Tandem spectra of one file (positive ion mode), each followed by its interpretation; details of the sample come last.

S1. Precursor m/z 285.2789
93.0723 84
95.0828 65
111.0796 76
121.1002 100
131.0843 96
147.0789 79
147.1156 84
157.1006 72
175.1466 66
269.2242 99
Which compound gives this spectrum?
Best ion formula, uncertain: C18H37O2+. This scan alone may not settle the call. Much of the strong signal is not assigned to this ion. Eluted at 556 s.

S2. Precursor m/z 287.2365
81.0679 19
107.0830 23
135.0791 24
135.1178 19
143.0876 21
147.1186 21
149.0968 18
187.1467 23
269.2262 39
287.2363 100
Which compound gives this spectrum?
Composition C20H31O+; not identified further. Eluted at 496 s.

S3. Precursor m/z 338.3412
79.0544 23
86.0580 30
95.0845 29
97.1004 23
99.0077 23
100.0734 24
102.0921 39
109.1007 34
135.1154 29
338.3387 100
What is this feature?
Best ion formula, uncertain: C22H44NO+. Eluted at 612 s.

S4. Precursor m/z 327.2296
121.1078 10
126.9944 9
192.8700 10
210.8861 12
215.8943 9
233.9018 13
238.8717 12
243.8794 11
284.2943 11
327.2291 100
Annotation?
Best ion formula, uncertain: C20H32NaO2+. This ion alone may not settle the call. Eluted at 607 s.

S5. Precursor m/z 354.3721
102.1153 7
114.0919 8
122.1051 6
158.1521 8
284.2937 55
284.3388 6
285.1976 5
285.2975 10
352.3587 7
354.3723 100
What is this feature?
Ion C23H48NO+, likely [M+H]+ of C23H47NO; structure open. Eluted at 592 s.
Ranked candidates for C23H47NO [M+H]+: amylamine-C18:0, CCCCCCCCCCCCCCCCCC(=O)NCCCCC: 0.08 | N-(3-methylbutyl)octadecanamide, CCCCCCCCCCCCCCCCCC(=O)NCCC(C)C: 0.07 | not listed: 0.85
Fragment ions: 114.0919: C6H12NO+ | 284.2937: C18H38NO+ loss of C5H10 | 354.3723: C23H48NO+ precursor

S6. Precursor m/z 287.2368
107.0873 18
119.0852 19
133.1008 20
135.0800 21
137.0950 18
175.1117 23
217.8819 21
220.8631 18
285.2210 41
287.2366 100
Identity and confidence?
Best ion formula, uncertain: C20H31O+. Eluted at 604 s.

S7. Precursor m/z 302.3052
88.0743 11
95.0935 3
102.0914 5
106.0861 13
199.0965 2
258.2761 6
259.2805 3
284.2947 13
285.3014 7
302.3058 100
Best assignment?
Composition C18H40NO2+; not identified further. Eluted at 357 s.

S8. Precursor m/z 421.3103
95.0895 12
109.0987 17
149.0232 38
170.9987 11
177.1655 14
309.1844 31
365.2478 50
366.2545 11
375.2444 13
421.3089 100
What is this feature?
Precursor loses C4H8 to 365.2478. No confident formula. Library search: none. Eluted at 600 s.

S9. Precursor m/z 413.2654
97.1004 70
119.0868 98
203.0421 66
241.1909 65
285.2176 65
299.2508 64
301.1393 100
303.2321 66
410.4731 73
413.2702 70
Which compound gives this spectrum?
Best ion formula, uncertain: C24H38NaO4+. Much of the strong signal is not assigned to this ion. Eluted at 627 s.

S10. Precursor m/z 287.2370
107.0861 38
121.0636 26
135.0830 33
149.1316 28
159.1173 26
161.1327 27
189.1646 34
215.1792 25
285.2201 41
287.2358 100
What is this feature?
Ion C20H31O+, likely [M+H]+ of C20H30O; structure open. Eluted at 535 s.
Fragment ions: 107.0861: C8H11+ | 121.0636: C8H9O+ | 149.1316: C11H17+ | 159.1173: C12H15+ | 161.1327: C12H17+ | 189.1646: C14H21+ loss of C6H10O | 215.1792: C16H23+ loss of C4H8O | 287.2358: C20H31O+ precursor

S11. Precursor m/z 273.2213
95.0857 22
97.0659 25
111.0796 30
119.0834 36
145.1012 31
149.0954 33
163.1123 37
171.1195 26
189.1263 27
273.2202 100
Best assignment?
Best ion formula, uncertain: C19H29O+. Eluted at 496 s.
Fragment ions: 95.0857: C7H11+ | 97.0659: C6H9O+ | 111.0796: C7H11O+ | 145.1012: C11H13+ | 149.0954: C10H13O+ | 163.1123: C11H15O+ | 189.1263: C13H17O+ loss of C6H12 | 273.2202: C19H29O+ precursor

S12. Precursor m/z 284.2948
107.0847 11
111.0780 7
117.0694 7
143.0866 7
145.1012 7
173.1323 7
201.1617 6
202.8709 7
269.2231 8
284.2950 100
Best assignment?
Best ion formula, uncertain: C18H38NO+. Eluted at 526 s.

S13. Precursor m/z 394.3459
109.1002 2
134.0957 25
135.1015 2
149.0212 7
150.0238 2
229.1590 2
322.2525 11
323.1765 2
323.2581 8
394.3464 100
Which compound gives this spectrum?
[M+H]+ of C28H43N; best candidate, uncertain: DODPA, CC(C)(C)CC(C)(C)c1ccc(Nc2ccc(C(C)(C)CC(C)(C)C)cc2)cc1. Class: Benzene and substituted derivatives. Eluted at 578 s.
Ranked candidates for C28H43N [M+H]+: DODPA, CC(C)(C)CC(C)(C)c1ccc(Nc2ccc(C(C)(C)CC(C)(C)C)cc2)cc1: 0.52 | CCC(C)CC(C)(C)c1ccc(Nc2ccc(C(C)(C)CC(C)(C)C)cc2)cc1: 0.06 | not listed: 0.42
Fragment ions: 109.1002: C8H13+ | 134.0957: C9H12N+ | 322.2525: C23H32N+ loss of C5H12 | 394.3464: C28H44N+ precursor

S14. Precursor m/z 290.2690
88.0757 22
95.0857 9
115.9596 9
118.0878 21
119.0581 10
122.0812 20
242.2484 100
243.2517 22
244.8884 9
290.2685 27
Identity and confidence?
Best ion formula, uncertain: C16H36NO3+. Eluted at 323 s.
Fragment ions: 88.0757: C4H10NO+ | 95.0857: C7H11+ | 118.0878: C5H12NO2+ | 122.0812: C4H12NO3+ | 242.2484: C15H32NO+ loss of CH4O2 | 290.2685: C16H36NO3+ precursor

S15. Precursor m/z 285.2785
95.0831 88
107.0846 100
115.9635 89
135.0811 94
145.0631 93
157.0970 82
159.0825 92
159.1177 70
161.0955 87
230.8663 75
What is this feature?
Best ion formula, uncertain: C18H37O2+. Much of the strong signal is not assigned to this ion. Eluted at 540 s.

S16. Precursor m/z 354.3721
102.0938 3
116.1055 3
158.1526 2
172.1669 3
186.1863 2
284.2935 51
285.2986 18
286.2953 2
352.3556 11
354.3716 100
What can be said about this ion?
[M+H]+ of C23H47NO; probably amylamine-C18:0, CCCCCCCCCCCCCCCCCC(=O)NCCCCC or a near isomer. Eluted at 591 s.
Ranked candidates for C23H47NO [M+H]+: amylamine-C18:0, CCCCCCCCCCCCCCCCCC(=O)NCCCCC: 0.20 | N-(3-methylbutyl)octadecanamide, CCCCCCCCCCCCCCCCCC(=O)NCCC(C)C: 0.11 | not listed: 0.69
Fragment ions: 116.1055: C6H14NO+ | 284.2935: C18H38NO+ loss of C5H10 | 354.3716: C23H48NO+ precursor

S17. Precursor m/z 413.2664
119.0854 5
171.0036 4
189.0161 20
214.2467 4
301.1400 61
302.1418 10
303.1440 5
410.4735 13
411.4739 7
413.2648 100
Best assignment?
Tentatively Dioctyl Phthalate, CCCCCCCCOC(=O)c1ccccc1C(=O)OCCCCCCCC or a related isomer (C24H38O4, [M+Na]+). Class: Benzene and substituted derivatives. Eluted at 567 s.
Ranked candidates for C24H38O4 [M+Na]+: Dioctyl Phthalate, CCCCCCCCOC(=O)c1ccccc1C(=O)OCCCCCCCC: 0.58 | Diisooctyl phthalate, CC(C)CCCCCOC(=O)c1ccccc1C(=O)OCCCCCC(C)C: 0.11 | not listed: 0.31
Fragment ions: 119.0854: C9H11+ | 189.0161: C8H6NaO4+ | 301.1400: C16H22NaO4+ | 413.2648: C24H38NaO4+ precursor

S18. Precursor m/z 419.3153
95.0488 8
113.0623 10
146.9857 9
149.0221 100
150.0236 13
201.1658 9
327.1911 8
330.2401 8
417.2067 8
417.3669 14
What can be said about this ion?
Best ion formula, uncertain: C26H43O4+. Class: Benzene and substituted derivatives. Eluted at 593 s.
Fragment ions: 95.0488: C6H7O+ | 149.0221: C8H5O3+ | 201.1658: C15H21+

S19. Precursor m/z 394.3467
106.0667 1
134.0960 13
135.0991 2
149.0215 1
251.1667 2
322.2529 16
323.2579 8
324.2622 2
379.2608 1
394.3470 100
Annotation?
[M+H]+ of C28H43N; best candidate, uncertain: DODPA, CC(C)(C)CC(C)(C)c1ccc(Nc2ccc(C(C)(C)CC(C)(C)C)cc2)cc1. Class: Benzene and substituted derivatives. Eluted at 594 s.
Ranked candidates for C28H43N [M+H]+: DODPA, CC(C)(C)CC(C)(C)c1ccc(Nc2ccc(C(C)(C)CC(C)(C)C)cc2)cc1: 0.68 | CCCCCC(C)(C)c1ccc(Nc2ccc(C(C)(C)CCCCC)cc2)cc1: 0.12 | CCC(C)(C)C(C)(C)c1ccc(Nc2ccc(C(C)(C)C(C)(C)CC)cc2)cc1: 0.04 | not listed: 0.16
Fragment ions: 106.0667: C7H8N+ | 134.0960: C9H12N+ | 322.2529: C23H32N+ loss of C5H12 | 394.3470: C28H44N+ precursor

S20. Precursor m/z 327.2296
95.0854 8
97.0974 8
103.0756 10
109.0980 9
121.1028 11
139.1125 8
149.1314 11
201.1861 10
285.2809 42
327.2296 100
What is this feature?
Composition C20H32NaO2+; not identified further. This ion alone may not settle the call. Eluted at 476 s.

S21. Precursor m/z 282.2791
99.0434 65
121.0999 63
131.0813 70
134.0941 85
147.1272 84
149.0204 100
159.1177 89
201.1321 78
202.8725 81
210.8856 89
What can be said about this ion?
Best ion formula, uncertain: C18H36NO+. Much of the strong signal is not assigned to this ion. Eluted at 597 s.

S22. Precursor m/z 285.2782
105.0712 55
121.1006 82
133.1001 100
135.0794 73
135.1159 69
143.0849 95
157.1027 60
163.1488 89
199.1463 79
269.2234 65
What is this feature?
Best ion formula, uncertain: C18H37O2+. Much of the strong signal is not assigned to this ion. Eluted at 554 s.

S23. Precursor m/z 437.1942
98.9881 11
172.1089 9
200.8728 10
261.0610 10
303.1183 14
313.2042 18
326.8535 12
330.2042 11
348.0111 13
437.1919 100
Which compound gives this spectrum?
Best ion formula, uncertain: C24H30NaO6+. This ion alone may not settle the call. Eluted at 352 s.

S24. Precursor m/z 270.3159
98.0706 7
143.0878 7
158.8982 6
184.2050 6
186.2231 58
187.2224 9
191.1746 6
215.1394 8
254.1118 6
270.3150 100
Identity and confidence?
Best ion formula, uncertain: C18H40N+. Class: Organonitrogen compounds. Eluted at 370 s.
Fragment ions: 184.2050: C12H26N+ loss of C6H14 | 186.2231: C12H28N+ loss of C6H12 | 270.3150: C18H40N+ precursor

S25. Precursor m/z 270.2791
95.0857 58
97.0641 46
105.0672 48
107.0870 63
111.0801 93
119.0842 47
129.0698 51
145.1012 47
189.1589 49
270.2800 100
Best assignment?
Composition C17H36NO+; not identified further. This scan alone may not settle the call. Much of the strong signal is not assigned to this ion. Eluted at 497 s.

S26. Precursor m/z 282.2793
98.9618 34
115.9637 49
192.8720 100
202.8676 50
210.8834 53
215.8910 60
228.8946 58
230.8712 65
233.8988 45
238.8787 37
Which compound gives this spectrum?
No confident formula. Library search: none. Eluted at 641 s.

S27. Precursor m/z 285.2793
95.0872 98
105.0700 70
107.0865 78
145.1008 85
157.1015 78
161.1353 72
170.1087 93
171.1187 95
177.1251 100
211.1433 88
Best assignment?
Best ion formula, uncertain: C18H37O2+. This scan alone may not settle the call. Eluted at 475 s.

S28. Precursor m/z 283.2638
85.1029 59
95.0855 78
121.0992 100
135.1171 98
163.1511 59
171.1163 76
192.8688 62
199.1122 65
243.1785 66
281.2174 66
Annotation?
Best ion formula, uncertain: C18H35O2+. Much of the strong signal is not assigned to this ion. Eluted at 495 s.

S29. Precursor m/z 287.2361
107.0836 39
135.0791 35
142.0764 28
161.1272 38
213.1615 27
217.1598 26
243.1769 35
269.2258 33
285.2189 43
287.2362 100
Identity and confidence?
Composition C20H31O+; not identified further. Eluted at 572 s.

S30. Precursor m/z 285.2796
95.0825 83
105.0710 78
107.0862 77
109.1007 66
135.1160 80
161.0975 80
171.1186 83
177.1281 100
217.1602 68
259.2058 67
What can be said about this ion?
Best ion formula, uncertain: C18H37O2+. This scan alone may not settle the call. Eluted at 477 s.

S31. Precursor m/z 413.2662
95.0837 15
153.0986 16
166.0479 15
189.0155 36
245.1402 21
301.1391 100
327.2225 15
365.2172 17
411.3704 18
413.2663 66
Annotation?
Best ion formula, uncertain: C24H38NaO4+. Eluted at 520 s.

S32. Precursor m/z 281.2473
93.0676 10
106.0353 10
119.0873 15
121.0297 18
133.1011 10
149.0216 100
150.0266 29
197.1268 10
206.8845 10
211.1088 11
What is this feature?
Best ion formula, uncertain: C18H33O2+. This scan alone may not settle the call. Much of the strong signal is not assigned to this ion. Eluted at 470 s.

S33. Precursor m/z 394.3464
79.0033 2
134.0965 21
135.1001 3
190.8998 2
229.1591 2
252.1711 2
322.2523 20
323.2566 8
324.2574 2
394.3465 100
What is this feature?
[M+H]+ of C28H43N; best candidate, uncertain: DODPA, CC(C)(C)CC(C)(C)c1ccc(Nc2ccc(C(C)(C)CC(C)(C)C)cc2)cc1. Class: Benzene and substituted derivatives. Eluted at 596 s.
Ranked candidates for C28H43N [M+H]+: DODPA, CC(C)(C)CC(C)(C)c1ccc(Nc2ccc(C(C)(C)CC(C)(C)C)cc2)cc1: 0.60 | CCC(C)CC(C)(C)c1ccc(Nc2ccc(C(C)(C)CC(C)(C)C)cc2)cc1: 0.06 | not listed: 0.34
Fragment ions: 134.0965: C9H12N+ | 322.2523: C23H32N+ loss of C5H12 | 394.3465: C28H44N+ precursor

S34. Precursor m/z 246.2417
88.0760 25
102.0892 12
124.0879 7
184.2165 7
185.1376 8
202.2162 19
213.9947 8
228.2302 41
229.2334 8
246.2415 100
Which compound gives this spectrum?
Best ion formula, uncertain: C14H32NO2+. Eluted at 275 s.

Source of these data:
Acquired on: maXis
Study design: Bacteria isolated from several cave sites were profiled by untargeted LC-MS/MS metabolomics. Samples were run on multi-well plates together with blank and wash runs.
Run type: blank
Project: Cave Bacteria Metabolic Profiling
